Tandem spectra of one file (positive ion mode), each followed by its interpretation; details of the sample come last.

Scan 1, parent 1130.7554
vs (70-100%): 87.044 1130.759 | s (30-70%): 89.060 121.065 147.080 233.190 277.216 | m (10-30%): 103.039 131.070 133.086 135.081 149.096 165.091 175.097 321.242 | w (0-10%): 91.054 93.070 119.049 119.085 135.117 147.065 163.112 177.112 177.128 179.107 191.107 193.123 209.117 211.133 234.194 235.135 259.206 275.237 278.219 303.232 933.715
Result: By mass alone: 163.112 C11H15O+, 149.096 C10H13O+, 147.065 C6H11O4+, 135.117 C10H15+, 135.081 C9H11O+, 133.086 C6H13O3+, 131.070 C6H11O3+, 121.065 C8H9O+, 119.085 C9H11+, 103.039 C4H7O3+, 93.070 C7H9+, 91.054 C7H7+, 89.060 C4H9O2+, 87.044 C4H7O2+. Commonly read as 133.086 (polyethylene glycol unit), 89.060 (polyethylene glycol unit), though other structures fit. Observed at 9.2 min.

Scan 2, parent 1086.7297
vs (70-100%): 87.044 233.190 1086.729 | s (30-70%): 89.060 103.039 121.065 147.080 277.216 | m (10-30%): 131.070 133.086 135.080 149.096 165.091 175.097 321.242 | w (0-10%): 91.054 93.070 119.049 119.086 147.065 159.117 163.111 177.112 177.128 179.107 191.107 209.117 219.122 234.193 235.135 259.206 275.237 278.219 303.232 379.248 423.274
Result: By mass alone: 163.111 C11H15O+, 159.117 C12H15+, 149.096 C10H13O+, 147.065 C6H11O4+, 135.080 C9H11O+, 133.086 C6H13O3+, 131.070 C6H11O3+, 121.065 C8H9O+, 119.086 C9H11+, 103.039 C4H7O3+, 93.070 C7H9+, 91.054 C7H7+, 89.060 C4H9O2+, 87.044 C4H7O2+. Commonly read as 133.086 (polyethylene glycol unit), 89.060 (polyethylene glycol unit), though other structures fit. Observed at 9.2 min.

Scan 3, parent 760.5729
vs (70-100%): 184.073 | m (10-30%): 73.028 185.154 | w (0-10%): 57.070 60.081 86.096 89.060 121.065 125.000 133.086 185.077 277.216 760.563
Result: By mass alone: 86.096 C5H12N+, 73.028 C3H5O2+, 57.070 C4H9+. Observed at 9.2 min.

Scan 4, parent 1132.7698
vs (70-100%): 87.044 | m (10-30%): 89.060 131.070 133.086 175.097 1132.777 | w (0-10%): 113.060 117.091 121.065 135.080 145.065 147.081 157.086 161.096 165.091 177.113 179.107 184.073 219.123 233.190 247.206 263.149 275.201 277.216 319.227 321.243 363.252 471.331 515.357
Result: By mass alone: 133.086 C6H13O3+, 131.070 C6H11O3+, 121.065 C8H9O+, 113.060 C6H9O2+, 89.060 C4H9O2+, 87.044 C4H7O2+. Commonly read as 89.060 (polyethylene glycol unit), though other structures fit. Observed at 9.0 min.

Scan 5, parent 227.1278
vs (70-100%): 121.065 [C8H9O+] | s (30-70%): 89.060 [C4H9O2+] | m (10-30%): 93.070 [C7H9+] 165.091 [C10H13O2+ (loss of C2H6O2)] | w (0-10%): 91.054 [C7H7+] 95.049 [C6H7O+] 103.054 119.975 122.068 130.086 133.086 [C6H13O3+ (loss of C6H6O)] 139.075 [C8H11O2+ (loss of C4H8O2)] 147.081 162.091 163.965 185.100 186.981 227.127 [precursor]
Result: Tentatively 2-[2-(2-phenoxyethoxy)ethoxy]ethanol, OCCOCCOCCOc1ccccc1 or a related isomer (C12H18O4, [M+H]+). Observed at 9.0 min.
Possible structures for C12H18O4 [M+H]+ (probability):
2-[2-(2-phenoxyethoxy)ethoxy]ethanol, OCCOCCOCCOc1ccccc1: 43%
none of these: 57%

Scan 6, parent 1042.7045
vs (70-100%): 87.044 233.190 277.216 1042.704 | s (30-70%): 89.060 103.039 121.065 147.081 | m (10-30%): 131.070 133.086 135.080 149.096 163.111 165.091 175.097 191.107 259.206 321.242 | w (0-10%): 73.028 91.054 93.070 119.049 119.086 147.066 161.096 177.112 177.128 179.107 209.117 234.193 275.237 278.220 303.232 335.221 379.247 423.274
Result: By mass alone: 163.111 C11H15O+, 149.096 C10H13O+, 147.066 C6H11O4+, 135.080 C9H11O+, 133.086 C6H13O3+, 131.070 C6H11O3+, 121.065 C8H9O+, 119.086 C9H11+, 103.039 C4H7O3+, 93.070 C7H9+, 91.054 C7H7+, 89.060 C4H9O2+, 87.044 C4H7O2+, 73.028 C3H5O2+. Commonly read as 133.086 (polyethylene glycol unit), 89.060 (polyethylene glycol unit), though other structures fit. Observed at 9.2 min.

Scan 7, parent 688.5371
vs (70-100%): 89.060 133.086 | s (30-70%): 57.070 [C4H9+] 559.384 [C30H55O9+] | m (10-30%): 87.044 [C4H7O2+] 121.065 [C8H9O+] 147.080 [C10H11O+] 165.091 [C10H13O2+] 177.113 233.190 [C16H25O+] 277.216 [C18H29O2+] 351.214 447.259 [C22H39O9+] | w (0-10%): 67.054 [C5H7+] 69.070 [C5H9+] 81.070 [C6H9+] 93.070 [C7H9+] 95.086 [C7H11+] 109.101 [C8H13+] 125.096 [C8H13O+] 130.086 131.070 [C6H11O3+] 135.080 [C9H11O+] 149.096 [C10H13O+] 163.112 [C11H15O+] 177.127 [C12H17O+] 189.112 [C9H17O4+] 209.117 [C12H17O3+] 227.128 [C12H19O4+] 259.206 [C18H27O+] 278.220 306.279 [C20H36NO+] 321.242 [C20H33O3+] 389.341 560.388 671.509 [C38H71O9+ (loss of NH3)]
Result: C38H74NO9+; most likely C38H70O9 as [M+NH4]+. No structure assigned. Observed at 9.1 min.
Possible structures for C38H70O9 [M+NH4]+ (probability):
CCCCCCCCOCCOCCOCCOCCOCCOCCOCCOCCOc1ccc(CCCCCCCC)cc1: 7%
CC(C)(C)CC(C)(C)c1ccc(OCCOCCOCCOCCOCCOCCOCCOCCO)c(C(C)(C)CC(C)(C)C)c1 (in silico): 5%
none of these: 88%

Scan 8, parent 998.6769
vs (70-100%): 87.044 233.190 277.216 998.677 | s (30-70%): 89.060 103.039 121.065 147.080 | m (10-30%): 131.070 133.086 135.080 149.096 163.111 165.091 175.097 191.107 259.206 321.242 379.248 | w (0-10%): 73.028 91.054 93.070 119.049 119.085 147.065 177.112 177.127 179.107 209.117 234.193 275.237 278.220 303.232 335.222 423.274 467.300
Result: By mass alone: 163.111 C11H15O+, 149.096 C10H13O+, 147.065 C6H11O4+, 135.080 C9H11O+, 133.086 C6H13O3+, 131.070 C6H11O3+, 121.065 C8H9O+, 119.085 C9H11+, 103.039 C4H7O3+, 93.070 C7H9+, 91.054 C7H7+, 89.060 C4H9O2+, 87.044 C4H7O2+, 73.028 C3H5O2+. Commonly read as 133.086 (polyethylene glycol unit), 89.060 (polyethylene glycol unit), though other structures fit. Observed at 9.3 min.

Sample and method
Organism: Alternaria
Acquired on: Q Exactive
Material: fungal culture extract
Time: 3 weeks
Extract: ethyl acetate
Method: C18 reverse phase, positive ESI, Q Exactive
Data set: Chemical and Genetic Fungal Diversity
Accession: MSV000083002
